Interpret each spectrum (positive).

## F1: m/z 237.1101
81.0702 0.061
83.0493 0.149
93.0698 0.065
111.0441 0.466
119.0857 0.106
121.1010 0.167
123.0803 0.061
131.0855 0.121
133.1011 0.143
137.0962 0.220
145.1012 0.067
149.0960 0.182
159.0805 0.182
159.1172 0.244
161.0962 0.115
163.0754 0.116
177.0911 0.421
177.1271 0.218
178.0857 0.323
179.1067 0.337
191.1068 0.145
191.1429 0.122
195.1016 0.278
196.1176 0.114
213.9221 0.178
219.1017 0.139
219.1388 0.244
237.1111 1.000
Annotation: C13H17O4+; most likely C13H16O4 as [M+H]+. No structure assigned. RT = 6.9 min.
Assigned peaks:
  81.0702 C6H9+
  83.0493 C5H7O+
  93.0698 C7H9+
  111.0441 C6H7O2+
  119.0857 C9H11+
  121.1010 C9H13+
  123.0803 C8H11O+
  131.0855 C10H11+
  133.1011 C10H13+
  137.0962 C9H13O+
  145.1012 C11H13+
  149.0960 C10H13O+
  159.0805 C11H11O+
  159.1172 C12H15+
  161.0962 C11H13O+
  163.0754 C10H11O2+
  177.0911 C11H13O2+
  179.1067 C11H15O2+
  191.1068 C12H15O2+
  195.1016 C11H15O3+
  219.1017 C13H15O3+
  237.1111 C13H17O4+ (precursor)
Ranked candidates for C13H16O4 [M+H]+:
  CC1(C)CC(=O)C2=C(C1)OC1OC(=O)CC21C 0.21
  CC1(C)CC(=O)C2=C(C1)OC1(C)OC(=O)CC21 0.07
  other 0.72

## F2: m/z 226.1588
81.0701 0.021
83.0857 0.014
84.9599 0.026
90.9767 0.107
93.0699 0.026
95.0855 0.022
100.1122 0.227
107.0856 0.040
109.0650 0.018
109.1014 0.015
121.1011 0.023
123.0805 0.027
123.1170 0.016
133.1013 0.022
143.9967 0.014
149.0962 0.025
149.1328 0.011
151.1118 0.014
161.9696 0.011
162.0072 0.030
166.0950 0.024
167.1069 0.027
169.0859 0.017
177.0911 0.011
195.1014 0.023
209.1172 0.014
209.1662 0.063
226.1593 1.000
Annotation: Fragments with one fitting formula: 133.1013 C10H13+, 121.1011 C9H13+, 109.1014 C8H13+, 107.0856 C8H11+, 95.0855 C7H11+, 93.0699 C7H9+, 83.0857 C6H11+, 81.0701 C6H9+. Formula: undetermined. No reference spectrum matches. RT = 7.0 min

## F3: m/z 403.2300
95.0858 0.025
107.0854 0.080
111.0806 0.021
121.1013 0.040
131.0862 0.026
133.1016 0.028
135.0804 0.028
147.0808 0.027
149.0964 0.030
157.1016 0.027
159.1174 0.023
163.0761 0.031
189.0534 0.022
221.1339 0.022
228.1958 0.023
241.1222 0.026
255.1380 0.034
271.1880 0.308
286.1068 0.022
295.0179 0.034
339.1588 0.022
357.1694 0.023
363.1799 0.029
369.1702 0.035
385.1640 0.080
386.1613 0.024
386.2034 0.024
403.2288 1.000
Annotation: Mass differences fit C5H8O4 to 271.1880. Fragments with one fitting formula: 159.1174 C12H15+, 157.1016 C12H13+, 133.1016 C10H13+, 131.0862 C10H11+, 121.1013 C9H13+, 107.0854 C8H11+, 95.0858 C7H11+. Formula: undetermined. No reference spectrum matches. RT = 7.0 min

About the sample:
Source given for the study: environmental samples
MS platform: Q Exactive
Preparation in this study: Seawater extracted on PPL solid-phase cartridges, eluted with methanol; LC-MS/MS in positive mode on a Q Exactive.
Material: seawater dissolved organic matter
Extract: PPL solid-phase extraction
Method: positive mode
Data set: Marine DOM Hawaii K-Bay Survey
